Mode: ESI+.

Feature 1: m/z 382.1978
207.1491 (999, C12H19N2O+), 164.1061 (353, C10H14NO+), 208.1533 (137), 136.0741 (123, C8H10NO+), 192.1013 (93, C11H14NO2+), 235.1432 (91, C13H19N2O2+), 382.1984 (81, precursor), 339.1554 (61, C16H23N2O6+), 108.0800 (52, C7H10N+), 171.0771 (41)
Result: Tentative composition C18H28N3O6+. It comes off at 1.6 min.

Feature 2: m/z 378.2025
136.0749 (999, C8H10NO+), 235.1443 (213, C13H19N2O2+), 116.0696 (151, C5H10NO2+), 137.0788 (72), 119.0474 (42, C8H7O+), 190.1216 (40, C12H16NO+)
Result: Likely Tyr-Val-Pro, CC(C)C(NC(=O)C(N)Cc1ccc(O)cc1)C(=O)N1CCCC1C(=O)O or a close isomer (C19H27N3O5, [M+H]+). It comes off at 1.9 min.
Structure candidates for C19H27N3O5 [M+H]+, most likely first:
Tyr-Val-Pro, CC(C)C(NC(=O)C(N)Cc1ccc(O)cc1)C(=O)N1CCCC1C(=O)O (0.79)
none of these (0.21)

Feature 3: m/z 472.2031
211.1079 (999, C10H15N2O3+), 169.0961 (429, C8H13N2O2+), 102.0534 (220, C4H8NO2+), 133.0602 (149, C4H9N2O3+), 141.1008 (138, C7H13N2O+), 212.1118 (119), 227.0663 (114, C9H11N2O5+), 340.1487 (65, C15H22N3O6+), 181.0624 (49), 312.1604 (45, C12H26NO8+), 113.0301 (42), 244.0918 (42, C9H14N3O5+), 199.0720 (40)
Result: Tentative composition C19H30N5O9+. It comes off at 1.3 min.

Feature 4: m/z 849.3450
849.3442 (999, precursor), 245.0770 (334), 375.1881 (300), 262.1036 (292), 242.1497 (253), 475.1674 (208), 217.0811 (193), 358.1604 (192), 570.2410 (186), 588.2510 (184), 716.3096 (152), 231.0972 (145), 619.2528 (135), 457.1548 (100), 244.0909 (95), 486.2191 (86), 203.1030 (78), 560.2573 (70), 199.0709 (68), 698.2980 (61), 589.2535 (60), 831.3342 (58, C33H51N8O17+)
Result: Tentative composition C33H53N8O18+. It comes off at 1.3 min.

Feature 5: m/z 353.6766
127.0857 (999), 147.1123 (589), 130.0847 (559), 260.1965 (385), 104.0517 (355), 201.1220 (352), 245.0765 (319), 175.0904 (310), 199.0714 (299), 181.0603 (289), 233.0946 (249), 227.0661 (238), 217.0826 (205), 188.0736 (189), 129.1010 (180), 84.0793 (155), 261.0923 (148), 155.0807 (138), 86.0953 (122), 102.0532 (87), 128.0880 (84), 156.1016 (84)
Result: Low-mass fragments fit 102.0532 C4H8NO2+, 86.0953 C5H12N+, 84.0793 C5H10N+. Possible markers: 84.0793 (lysine or pipecolate immonium). No confident formula. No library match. It comes off at 1.4 min.

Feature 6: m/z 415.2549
183.1486 (999, C10H19N2O+), 211.1429 (455, C11H19N2O2+), 316.1854 (408, C14H26N3O5+), 197.1266 (309, C10H17N2O2+), 219.1335 (250, C9H19N2O4+), 169.1323 (163, C9H17N2O+), 184.1512 (128), 317.1911 (116), 110.0714 (76, C5H8N3+), 415.2545 (75, precursor), 201.1208 (63, C9H17N2O3+), 298.1689 (60), 86.0942 (58), 310.2151 (57), 116.0703 (55, C5H10NO2+), 198.1303 (54)
Result: Likely formula C19H34N4O6 ([M+H]+, ion C19H35N4O6+). Likely class: Polypeptides. It comes off at 1.5 min.

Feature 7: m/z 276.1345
120.0797 (999, C8H10N+), 186.0915 (177, C12H12NO+), 231.1143 (155), 121.0816 (72), 84.0431 (62, C4H6NO+), 103.0532 (59, C8H7+)
Result: Tentatively Cyclo(S-Phe-S-Gln), NC(=O)CCC1NC(=O)C(Cc2ccccc2)NC1=O or a related isomer (C14H17N3O3, [M+H]+). Likely class: Carboxylic acids and derivatives. It comes off at 1.4 min.
Structure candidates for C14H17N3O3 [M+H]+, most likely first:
Cyclo(S-Phe-S-Gln), NC(=O)CCC1NC(=O)C(Cc2ccccc2)NC1=O (0.66)
none of these (0.34)

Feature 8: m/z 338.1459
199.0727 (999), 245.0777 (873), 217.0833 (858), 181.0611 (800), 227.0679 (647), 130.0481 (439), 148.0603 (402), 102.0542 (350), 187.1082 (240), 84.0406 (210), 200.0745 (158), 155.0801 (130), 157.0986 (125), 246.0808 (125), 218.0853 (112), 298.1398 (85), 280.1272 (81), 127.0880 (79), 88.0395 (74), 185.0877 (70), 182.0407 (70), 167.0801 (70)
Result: Low-mass fragments fit 102.0542 C4H8NO2+, 88.0395 C3H6NO2+. No confident formula. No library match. It comes off at 1.5 min.

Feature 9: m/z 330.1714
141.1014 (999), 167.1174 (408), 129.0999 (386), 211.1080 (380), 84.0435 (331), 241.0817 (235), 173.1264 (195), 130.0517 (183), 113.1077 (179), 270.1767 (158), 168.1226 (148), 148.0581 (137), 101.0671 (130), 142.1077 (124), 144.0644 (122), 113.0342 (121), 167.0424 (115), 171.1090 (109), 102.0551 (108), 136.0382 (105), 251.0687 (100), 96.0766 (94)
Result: Low-mass fragments fit 144.0644 C6H10NO3+, 113.1077 C6H13N2+, 102.0551 C4H8NO2+. No confident formula. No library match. It comes off at 1.9 min.

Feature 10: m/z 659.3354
659.3354 (999, precursor), 243.1092 (744), 373.1362 (505), 390.1635 (472, C19H24N3O6+), 258.1087 (395), 384.2250 (391, C22H30N3O3+), 276.1182 (373), 355.1254 (362), 171.1119 (358, C8H15N2O2+), 259.0936 (353), 270.1812 (285), 356.1107 (283), 512.2831 (259), 132.0760 (236, C4H10N3O2+), 226.0826 (221), 339.2038 (221), 642.3111 (218), 271.1406 (174), 214.1193 (167), 495.2573 (160), 314.0979 (152), 399.1988 (145)
Result: Likely formula C27H46N8O11 ([M+H]+, ion C27H47N8O11+). It comes off at 1.8 min.
Structure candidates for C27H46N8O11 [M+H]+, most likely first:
CCC(C)C(N)C(=O)NCC(=O)NC(C(=O)NC(CC(N)=O)C(=O)NC(CCC(N)=O)C(=O)NC(CCC(=O)O)C(=O)O)C(C)C (in silico) (0.16)
none of these (0.84)

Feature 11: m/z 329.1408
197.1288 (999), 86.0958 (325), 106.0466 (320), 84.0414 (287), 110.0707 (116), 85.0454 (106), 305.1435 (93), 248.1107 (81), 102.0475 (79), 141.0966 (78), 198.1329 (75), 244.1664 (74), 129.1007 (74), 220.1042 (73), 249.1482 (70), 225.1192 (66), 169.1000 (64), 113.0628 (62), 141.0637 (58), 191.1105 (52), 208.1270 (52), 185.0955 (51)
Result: Low-mass fragments fit 169.1000 C13H13+, 86.0958 C5H12N+. Possible markers: 86.0958 (leucine or isoleucine immonium). No confident formula. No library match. It comes off at 1.5 min.

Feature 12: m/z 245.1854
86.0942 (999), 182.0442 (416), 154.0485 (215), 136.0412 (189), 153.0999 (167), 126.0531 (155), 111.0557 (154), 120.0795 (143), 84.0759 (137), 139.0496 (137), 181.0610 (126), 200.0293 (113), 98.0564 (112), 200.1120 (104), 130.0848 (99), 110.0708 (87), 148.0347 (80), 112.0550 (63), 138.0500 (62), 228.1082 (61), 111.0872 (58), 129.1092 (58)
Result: Tentative composition C12H25N2O3+. Some main peaks are unassigned, so the spectrum may be mixed. It comes off at 1.5 min.

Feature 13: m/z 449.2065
185.0921 (999, C8H13N2O3+), 175.1077 (535, C7H15N2O3+), 130.0850 (494, C6H12NO2+), 116.0693 (481, C5H10NO2+), 203.1017 (428, C8H15N2O4+), 104.0517 (363, C4H10NS+), 157.0960 (260, C7H13N2O2+), 247.1119 (258, C15H19OS+), 141.0664 (191), 205.1002 (117), 316.1325 (97), 186.0959 (85), 244.1117 (82), 167.0807 (73, C8H11N2O2+), 112.0744 (52, C6H10NO+), 159.0767 (48, C6H11N2O3+), 272.1067 (43), 248.1155 (42), 117.0713 (41)
Result: Tentatively CSCCC(NC(=O)C(NC(=O)C(N)C(C)O)C(C)O)C(=O)N1CCCC1C(=O)O or a related isomer (C18H32N4O7S, [M+H]+). Likely class: Carboxylic acids and derivatives. It comes off at 1.8 min.
Structure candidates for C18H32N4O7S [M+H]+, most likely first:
CSCCC(NC(=O)C(NC(=O)C(N)C(C)O)C(C)O)C(=O)N1CCCC1C(=O)O (0.60)
none of these (0.40)

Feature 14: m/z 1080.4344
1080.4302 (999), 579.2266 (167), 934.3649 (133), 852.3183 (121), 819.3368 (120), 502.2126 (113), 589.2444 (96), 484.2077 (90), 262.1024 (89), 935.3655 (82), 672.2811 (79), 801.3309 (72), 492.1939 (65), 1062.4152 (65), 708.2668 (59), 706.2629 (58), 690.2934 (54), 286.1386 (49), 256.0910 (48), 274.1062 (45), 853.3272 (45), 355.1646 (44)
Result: Neutral losses: H2O to 1062.4152, C6H10O4 to 934.3649. No confident formula. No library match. It comes off at 1.5 min.

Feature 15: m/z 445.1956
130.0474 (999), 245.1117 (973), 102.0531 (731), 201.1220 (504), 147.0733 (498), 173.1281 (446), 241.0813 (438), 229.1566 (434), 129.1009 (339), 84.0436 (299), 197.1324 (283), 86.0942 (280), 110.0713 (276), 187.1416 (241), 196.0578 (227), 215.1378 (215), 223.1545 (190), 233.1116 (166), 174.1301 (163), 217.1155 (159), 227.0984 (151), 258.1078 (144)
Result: Low-mass fragments fit 102.0531 C4H8NO2+, 84.0436 C4H6NO+. Possible markers: 84.0436 (glutamate or glutamine fragment). No confident formula. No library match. It comes off at 1.6 min.

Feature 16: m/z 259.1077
120.0800 (999, C8H10N+), 103.0514 (152), 186.0931 (144), 231.1176 (136), 121.0843 (106), 197.1267 (64), 169.1325 (53), 158.0631 (51), 129.1006 (46), 91.0530 (44, C7H7+), 156.0706 (44), 113.1060 (44)
Result: Tentative composition C14H15N2O3+. It comes off at 1.4 min.

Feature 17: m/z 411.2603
213.1234 (999, C10H17N2O3+), 116.0690 (113, C5H10NO2+), 214.1260 (113), 171.1484 (76, C9H19N2O+)
Result: Likely CC(C)C(N)C(=O)NC(C(=O)N1CCCC1C(=O)N1CCCC1C(=O)O)C(C)C or a close isomer (C20H34N4O5, [M+H]+). Likely class: Polypeptides. It comes off at 1.7 min.
Structure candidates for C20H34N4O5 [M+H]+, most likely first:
CC(C)C(N)C(=O)NC(C(=O)N1CCCC1C(=O)N1CCCC1C(=O)O)C(C)C (0.78)
none of these (0.22)

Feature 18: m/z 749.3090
120.0796 (999, C8H10N+), 276.1332 (906, C14H18N3O3+), 165.1014 (825, C9H13N2O+), 345.1546 (458), 259.1071 (387), 147.0758 (384, C5H11N2O3+), 749.3076 (380, precursor), 258.1070 (243), 474.1950 (205), 311.0916 (205), 457.1625 (160), 242.0812 (159), 328.1190 (159), 248.1384 (138, C13H18N3O2+), 241.0827 (137), 198.0860 (128, C8H12N3O3+), 603.2447 (117), 277.1324 (91), 130.0491 (90, C5H8NO3+), 121.0820 (84), 475.1907 (83), 260.1116 (78)
Result: Tentative composition C32H45N8O13+. It comes off at 1.8 min.
Structure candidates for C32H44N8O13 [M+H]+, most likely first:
C=C(NC(=O)C(CCC(N)=O)NC(=O)C(N)Cc1ccccc1)C(=O)NC(CCC(=O)O)C(=O)NC(CCC(=O)O)C(=O)NC(CCC(N)=O)C(=O)O (in silico) (0.12)
none of these (0.88)

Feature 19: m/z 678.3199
244.1292 (999), 322.1149 (855), 678.3190 (822, precursor), 417.1888 (775), 304.1043 (754), 435.1988 (733), 235.0828 (519), 407.2036 (489), 389.1939 (321), 418.1911 (178), 436.2023 (162), 147.0762 (140, C5H11N2O3+), 305.1051 (140), 323.1181 (119), 245.1325 (109), 294.1218 (97, C17H16N3O2+), 408.2061 (88), 357.2136 (81), 236.0857 (50), 390.1935 (46), 227.1036 (40)
Result: Tentative composition C29H44N9O10+. It comes off at 1.7 min.

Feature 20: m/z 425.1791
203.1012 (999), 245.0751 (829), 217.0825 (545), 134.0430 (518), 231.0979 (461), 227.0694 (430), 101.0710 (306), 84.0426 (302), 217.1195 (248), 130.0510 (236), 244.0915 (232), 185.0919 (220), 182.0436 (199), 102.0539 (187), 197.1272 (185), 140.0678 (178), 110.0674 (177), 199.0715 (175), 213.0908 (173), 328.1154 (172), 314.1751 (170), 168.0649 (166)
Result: Neutral losses: C12H20O10 to 101.0710. Low-mass fragments fit 102.0539 C4H8NO2+, 101.0710 C4H9N2O+. No confident formula. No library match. It comes off at 1.3 min.

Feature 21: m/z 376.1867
233.1288 (999, C13H17N2O2+), 136.0751 (835, C8H10NO+), 116.0692 (319, C5H10NO2+), 279.1350 (189), 234.1322 (149), 261.1210 (72, C14H17N2O3+), 137.0768 (70)
Result: Tentatively Pro-Tyr-Pro, O=C(NC(Cc1ccc(O)cc1)C(=O)N1CCCC1C(=O)O)C1CCCN1 or a related isomer (C19H25N3O5, [M+H]+). Likely class: Polypeptides. It comes off at 1.4 min.
Structure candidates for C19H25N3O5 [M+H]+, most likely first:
Pro-Tyr-Pro, O=C(NC(Cc1ccc(O)cc1)C(=O)N1CCCC1C(=O)O)C1CCCN1 (0.64)
Tyr-Pro-Pro, NC(Cc1ccc(O)cc1)C(=O)N1CCCC1C(=O)N1CCCC1C(=O)O (0.08)
none of these (0.28)

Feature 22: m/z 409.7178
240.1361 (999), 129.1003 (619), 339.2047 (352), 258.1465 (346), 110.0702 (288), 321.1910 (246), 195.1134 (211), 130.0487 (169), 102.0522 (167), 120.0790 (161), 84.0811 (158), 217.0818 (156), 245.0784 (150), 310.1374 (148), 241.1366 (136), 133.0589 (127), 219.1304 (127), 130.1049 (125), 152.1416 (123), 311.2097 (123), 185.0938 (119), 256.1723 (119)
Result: Low-mass fragments fit 130.0487 C5H8NO3+, 84.0811 C5H10N+. Possible markers: 84.0811 (lysine or pipecolate immonium). No confident formula. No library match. It comes off at 1.3 min.

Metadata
Source: Staphylococcus aureus
Mass spectrometer: impact
Time: 5.25 h
Medium: CA-MHB
Method: positive polarity, MS2
Strain: D712
Study: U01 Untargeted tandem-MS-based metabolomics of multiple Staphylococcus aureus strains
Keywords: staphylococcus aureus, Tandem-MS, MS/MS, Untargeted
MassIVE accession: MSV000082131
